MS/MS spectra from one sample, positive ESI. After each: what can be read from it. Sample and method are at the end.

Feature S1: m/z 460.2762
86.0972 68 "C5H12N+"
129.1052 23
136.0759 22 "C8H10NO+"
187.1067 48
196.1466 31
197.1283 37 "C10H17N2O2+"
214.1527 75
215.1385 20
224.1373 25
229.1550 57 "C11H21N2O3+"
242.1516 60
442.2682 39 "C20H36N5O6+ loss of H2O"
458.2622 48
460.2776 100 "C20H38N5O7+ precursor"
-> Ion C20H38N5O7+, likely [M+H]+ of C20H37N5O7; structure open. A better scan would help confirm this. It comes off at 2.2 min.

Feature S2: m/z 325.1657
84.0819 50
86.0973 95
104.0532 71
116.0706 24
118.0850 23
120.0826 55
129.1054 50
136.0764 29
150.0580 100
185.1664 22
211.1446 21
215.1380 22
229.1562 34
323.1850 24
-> Fragments with one fitting formula: 136.0764 C8H10NO+, 116.0706 C5H10NO2+, 86.0973 C5H12N+. It comes off at 2.2 min.

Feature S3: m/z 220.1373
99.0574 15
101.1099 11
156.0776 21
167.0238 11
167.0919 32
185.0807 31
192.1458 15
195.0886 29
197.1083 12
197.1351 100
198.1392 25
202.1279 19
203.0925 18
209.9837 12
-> Mass differences fit H2O to 202.1279. It comes off at 2.2 min.

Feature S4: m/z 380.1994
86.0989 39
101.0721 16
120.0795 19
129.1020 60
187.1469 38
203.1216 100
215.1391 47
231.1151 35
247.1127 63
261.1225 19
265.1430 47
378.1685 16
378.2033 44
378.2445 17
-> Unassigned. It comes off at 2.3 min.

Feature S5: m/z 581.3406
110.0725 11 "C5H8N3+"
129.1037 6
178.1337 10 "C10H16N3+"
223.1552 25
233.1413 7
251.1507 25
361.1968 23
362.2001 6
379.2050 8 "C12H27N8O6+"
577.7858 6
578.3135 8
579.2836 18
579.8240 6
581.3401 100 "C26H45N8O7+ precursor"
-> Ion C26H45N8O7+, likely [M+H]+ of C26H44N8O7; structure open. A better scan would help confirm this. It comes off at 2.4 min.

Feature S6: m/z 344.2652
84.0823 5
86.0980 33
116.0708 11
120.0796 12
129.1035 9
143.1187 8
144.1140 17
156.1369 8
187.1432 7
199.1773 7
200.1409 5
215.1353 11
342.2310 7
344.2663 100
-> Fragments with one fitting formula: 143.1187 C7H15N2O+, 116.0708 C5H10NO2+. It comes off at 2.6 min.

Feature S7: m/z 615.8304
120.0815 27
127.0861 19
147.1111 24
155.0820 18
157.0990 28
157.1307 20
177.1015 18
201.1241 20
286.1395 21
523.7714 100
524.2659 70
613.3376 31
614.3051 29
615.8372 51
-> Fragments with one fitting formula: 155.0820 C7H11N2O2+, 120.0815 C8H10N+. It comes off at 2.9 min.

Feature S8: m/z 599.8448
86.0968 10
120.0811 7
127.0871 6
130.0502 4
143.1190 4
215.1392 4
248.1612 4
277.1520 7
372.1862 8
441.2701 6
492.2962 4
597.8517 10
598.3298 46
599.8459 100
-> Fragments with one fitting formula: 143.1190 C7H15N2O+, 130.0502 C5H8NO3+, 127.0871 C6H11N2O+, 120.0811 C8H10N+, 86.0968 C5H12N+. It comes off at 3.0 min.

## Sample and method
Source: Mus musculus
Acquired on: maXis
Strain: C57Bl/6
Extract: ethanol-water (9:1)
Method: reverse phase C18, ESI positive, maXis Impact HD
Material: feces
Health: NASH, obesity, HCC
Treatment: high-fat diet
Time: 11 months
Genotype: wild type
Antibiotics: none
Data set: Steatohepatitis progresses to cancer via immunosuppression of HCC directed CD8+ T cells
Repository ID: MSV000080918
